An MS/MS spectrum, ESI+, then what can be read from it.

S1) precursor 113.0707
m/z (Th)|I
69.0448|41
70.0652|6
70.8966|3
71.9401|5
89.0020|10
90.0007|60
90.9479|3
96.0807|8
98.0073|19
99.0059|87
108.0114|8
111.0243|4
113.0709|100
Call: Ion formula probably C5H9N2O+. Much of the strong signal is not assigned to this ion. tR 14.8 min.

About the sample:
Species: Homo sapiens
Sample metadata: method: LC-MS/MS positive, data-dependent MS2 setting IE2; material: meconium
Data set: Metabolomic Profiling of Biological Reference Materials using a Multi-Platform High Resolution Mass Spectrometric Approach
